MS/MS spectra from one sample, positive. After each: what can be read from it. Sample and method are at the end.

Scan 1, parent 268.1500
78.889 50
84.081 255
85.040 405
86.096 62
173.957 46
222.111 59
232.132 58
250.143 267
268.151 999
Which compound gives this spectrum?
Fragments with one fitting formula: 86.096 C5H12N+, 84.081 C5H10N+. Retention 122 s.

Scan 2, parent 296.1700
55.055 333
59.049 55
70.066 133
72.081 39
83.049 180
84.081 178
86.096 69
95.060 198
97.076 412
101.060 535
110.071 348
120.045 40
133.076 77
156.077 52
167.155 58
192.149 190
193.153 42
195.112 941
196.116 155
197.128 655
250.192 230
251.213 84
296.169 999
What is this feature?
Fragments with one fitting formula: 156.077 C6H10N3O2+, 133.076 C8H9N2+, 110.071 C5H8N3+, 101.060 C5H9O2+, 97.076 C5H9N2+, 95.060 C5H7N2+, 86.096 C5H12N+, 84.081 C5H10N+, 83.049 C5H7O+, 70.066 C4H8N+, 59.049 C3H7O+, 55.055 C4H7+. Retention 128 s.

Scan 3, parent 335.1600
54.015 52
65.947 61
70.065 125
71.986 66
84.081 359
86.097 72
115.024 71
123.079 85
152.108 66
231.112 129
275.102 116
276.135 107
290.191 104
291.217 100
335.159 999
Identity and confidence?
Best ion formula, uncertain: C17H23N2O5+. This scan alone may not settle the call. (p = 0.74). Retention 122 s.
Peak assignments: 335.159: C17H23N2O5+ (precursor); 276.135: C16H20O4+•; 275.102: C14H15N2O4+ (C3H8O lost); 231.112: C13H15N2O2+ (C4H8O3 lost); 152.108: C9H14NO+ (C8H9NO4 lost); 86.097: C5H12N+; 84.081: C5H10N+; 70.065: C4H8N+

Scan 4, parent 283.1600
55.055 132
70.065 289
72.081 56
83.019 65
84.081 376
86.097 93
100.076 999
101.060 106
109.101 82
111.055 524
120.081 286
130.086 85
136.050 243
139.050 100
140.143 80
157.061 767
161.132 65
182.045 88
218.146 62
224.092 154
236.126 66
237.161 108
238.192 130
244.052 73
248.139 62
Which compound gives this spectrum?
Fragments with one fitting formula: 140.143 C9H18N+, 120.081 C8H10N+, 111.055 C5H7N2O+, 100.076 C5H10NO+, 86.097 C5H12N+, 84.081 C5H10N+, 72.081 C4H10N+, 70.065 C4H8N+, 55.055 C4H7+. Retention 124 s.

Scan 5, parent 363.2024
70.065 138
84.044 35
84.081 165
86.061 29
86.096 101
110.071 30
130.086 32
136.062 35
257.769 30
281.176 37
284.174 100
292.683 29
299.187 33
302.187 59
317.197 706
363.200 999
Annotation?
Losses from the precursor: CH2O2 to 317.197. Candidate ion formulas, none certain: C18H27N4O4+ 0.71. If right, neutral C18H26N4O4, [M+H]+. If C18H27N4O4+: assigned ions: 317.197 C17H25N4O2+, 302.187 C17H24N3O2+, 299.187 C17H23N4O+, 281.176 C17H21N4+, 130.086 C6H12NO2+, 110.071 C5H8N3+, 86.096 C5H12N+, 86.061 C4H8NO+, 84.081 C5H10N+, 84.044 C4H6NO+, 70.065 C4H8N+. Retention 142 s.

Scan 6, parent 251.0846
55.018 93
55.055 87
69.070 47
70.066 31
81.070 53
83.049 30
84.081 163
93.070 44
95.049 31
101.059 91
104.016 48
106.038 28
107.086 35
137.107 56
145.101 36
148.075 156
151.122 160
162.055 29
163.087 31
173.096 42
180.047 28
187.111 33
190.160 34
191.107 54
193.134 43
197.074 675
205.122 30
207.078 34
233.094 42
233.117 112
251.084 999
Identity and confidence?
Ion C12H15N2O2S+, likely [M+H]+ of C12H14N2O2S; structure open. (p = 0.84). Retention 150 s.
Peak assignments: 251.084: C12H15N2O2S+ (precursor); 197.074: C9H13N2OS+ (C3H2O lost); 191.107: C12H15O2+ (N2S lost); 180.047: C9H10NOS+ (C3H5NO lost); 173.096: C12H13O+ (H2N2OS lost); 163.087: C9H11N2O+ (C3H4OS lost); 162.055: C9H8NO2+ (C3H7NS lost); 151.122: C9H15N2+ (C3O2S lost); 148.075: C9H10NO+ (C3H5NOS lost); 145.101: C11H13+ (CH2N2O2S lost); 137.107: C8H13N2+ (C4H2O2S lost); 107.086: C8H11+ (C4H4N2O2S lost); 104.016: C3H6NOS+ (C9H9NO lost); 101.059: C5H9O2+ (C7H6N2S lost); 95.049: C6H7O+ (C6H8N2OS lost); 93.070: C7H9+ (C5H6N2O2S lost); 84.081: C5H10N+ (C7H5NO2S lost); 83.049: C5H7O+ (C7H8N2OS lost); 81.070: C6H9+ (C6H6N2O2S lost); 70.066: C4H8N+ (C8H7NO2S lost); 69.070: C5H9+ (C7H6N2O2S lost); 55.055: C4H7+ (C8H8N2O2S lost); 55.018: C3H3O+ (C9H12N2OS lost)

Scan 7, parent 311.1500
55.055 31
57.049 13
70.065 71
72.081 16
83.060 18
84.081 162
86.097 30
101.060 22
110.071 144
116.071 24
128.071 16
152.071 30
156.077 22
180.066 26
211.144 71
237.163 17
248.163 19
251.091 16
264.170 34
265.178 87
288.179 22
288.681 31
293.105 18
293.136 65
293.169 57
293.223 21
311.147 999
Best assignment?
Fragments with one fitting formula: 152.071 C8H10NO2+, 128.071 C6H10NO2+, 116.071 C5H10NO2+, 110.071 C5H8N3+, 101.060 C5H9O2+, 86.097 C5H12N+, 84.081 C5H10N+, 83.060 C4H7N2+, 72.081 C4H10N+, 70.065 C4H8N+, 55.055 C4H7+. Retention 152 s.

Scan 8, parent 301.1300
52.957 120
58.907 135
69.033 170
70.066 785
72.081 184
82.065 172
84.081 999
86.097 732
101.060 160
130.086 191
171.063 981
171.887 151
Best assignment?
Fragments with one fitting formula: 130.086 C6H12NO2+, 101.060 C5H9O2+, 86.097 C5H12N+, 84.081 C5H10N+, 82.065 C5H8N+, 72.081 C4H10N+, 70.066 C4H8N+, 69.033 C4H5O+. Retention 124 s.

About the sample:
Source: Mus musculus
Instrument: Q Exactive
Preparation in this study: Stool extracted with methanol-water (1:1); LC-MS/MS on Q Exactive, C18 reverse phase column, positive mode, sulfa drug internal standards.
Run details: strain: C57BL/6N; sleep: sleep deprivation; method: C18 reverse phase, positive mode, Q Exactive; latitude and longitude as deposited: 42.06 N, 87.67 W; treatment: MV; time: surgery; material: stool; extract: methanol-water (1:1)
Dataset: ONR Primary - Stool
